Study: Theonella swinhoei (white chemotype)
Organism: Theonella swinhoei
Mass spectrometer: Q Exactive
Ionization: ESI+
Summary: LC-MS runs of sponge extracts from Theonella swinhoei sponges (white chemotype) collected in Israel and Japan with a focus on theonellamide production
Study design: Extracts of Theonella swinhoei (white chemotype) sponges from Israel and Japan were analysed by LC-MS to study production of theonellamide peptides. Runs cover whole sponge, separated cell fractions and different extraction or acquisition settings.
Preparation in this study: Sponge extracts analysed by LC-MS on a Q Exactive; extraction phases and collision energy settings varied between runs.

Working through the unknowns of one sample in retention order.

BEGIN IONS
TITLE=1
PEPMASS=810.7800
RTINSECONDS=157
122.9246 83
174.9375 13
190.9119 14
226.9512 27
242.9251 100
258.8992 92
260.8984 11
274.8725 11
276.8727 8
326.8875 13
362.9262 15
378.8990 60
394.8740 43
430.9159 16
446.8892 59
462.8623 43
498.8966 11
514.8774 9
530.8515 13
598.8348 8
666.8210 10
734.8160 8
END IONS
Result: Reads as salt cluster ion (C10H2O11ClF15Na5K2+).

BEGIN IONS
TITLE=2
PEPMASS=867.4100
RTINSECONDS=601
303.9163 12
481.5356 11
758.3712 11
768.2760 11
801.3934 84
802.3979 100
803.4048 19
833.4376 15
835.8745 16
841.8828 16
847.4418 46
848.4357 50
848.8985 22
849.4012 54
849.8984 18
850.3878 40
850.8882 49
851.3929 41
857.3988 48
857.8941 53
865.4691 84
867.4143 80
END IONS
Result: Losses from the precursor: NH3 to 850.3878, H2O to 849.4012. Formula: undetermined. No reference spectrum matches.

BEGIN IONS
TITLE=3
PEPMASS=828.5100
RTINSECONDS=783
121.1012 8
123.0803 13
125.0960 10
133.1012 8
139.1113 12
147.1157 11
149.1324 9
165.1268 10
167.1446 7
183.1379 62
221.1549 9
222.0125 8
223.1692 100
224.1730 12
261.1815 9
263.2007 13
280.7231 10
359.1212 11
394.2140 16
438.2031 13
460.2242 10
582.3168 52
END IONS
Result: Small ions: 149.1324 C11H17+, 133.1012 C10H13+, 121.1012 C9H13+. Formula: undetermined. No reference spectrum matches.

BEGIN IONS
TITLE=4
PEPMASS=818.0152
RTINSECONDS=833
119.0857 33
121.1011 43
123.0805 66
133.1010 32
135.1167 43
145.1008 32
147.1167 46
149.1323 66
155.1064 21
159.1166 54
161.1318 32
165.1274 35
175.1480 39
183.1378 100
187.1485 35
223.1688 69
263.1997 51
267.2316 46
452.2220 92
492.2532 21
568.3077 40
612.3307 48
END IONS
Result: Small ions: 135.1167 C10H15+, 121.1011 C9H13+, 119.0857 C9H11+. Formula: undetermined. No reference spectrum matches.

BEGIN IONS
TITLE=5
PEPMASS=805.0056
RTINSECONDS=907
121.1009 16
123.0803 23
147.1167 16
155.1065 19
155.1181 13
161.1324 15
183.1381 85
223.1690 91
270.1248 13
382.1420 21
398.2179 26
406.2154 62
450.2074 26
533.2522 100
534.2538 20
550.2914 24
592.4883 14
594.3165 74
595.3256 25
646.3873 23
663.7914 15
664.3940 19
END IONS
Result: Small ions: 161.1324 C12H17+, 147.1167 C11H15+. Formula: undetermined. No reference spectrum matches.

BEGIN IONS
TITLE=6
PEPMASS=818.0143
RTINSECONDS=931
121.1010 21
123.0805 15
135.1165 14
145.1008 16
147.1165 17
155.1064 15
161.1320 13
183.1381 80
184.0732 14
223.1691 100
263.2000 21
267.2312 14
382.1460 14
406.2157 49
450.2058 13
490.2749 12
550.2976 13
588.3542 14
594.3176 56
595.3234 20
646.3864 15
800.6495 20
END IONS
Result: Small ions: 121.1010 C9H13+. Formula: undetermined. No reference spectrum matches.

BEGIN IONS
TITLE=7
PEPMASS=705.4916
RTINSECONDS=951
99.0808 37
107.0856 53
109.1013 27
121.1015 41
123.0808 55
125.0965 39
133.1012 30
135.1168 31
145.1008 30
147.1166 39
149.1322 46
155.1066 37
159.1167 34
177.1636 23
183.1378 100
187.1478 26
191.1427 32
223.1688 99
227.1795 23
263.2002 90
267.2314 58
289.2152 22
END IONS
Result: Small ions: 135.1168 C10H15+, 133.1012 C10H13+, 125.0965 C8H13O+, 123.0808 C8H11O+, 121.1015 C9H13+, 109.1013 C8H13+, 107.0856 C8H11+, 99.0808 C6H11O+. Formula: undetermined. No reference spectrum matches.

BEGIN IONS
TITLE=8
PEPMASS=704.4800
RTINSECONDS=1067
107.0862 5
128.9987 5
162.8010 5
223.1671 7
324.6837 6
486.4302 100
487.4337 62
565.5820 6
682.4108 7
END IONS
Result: Tentative composition C44H67NO4P+. Another ion of the same compound would help confirm this.
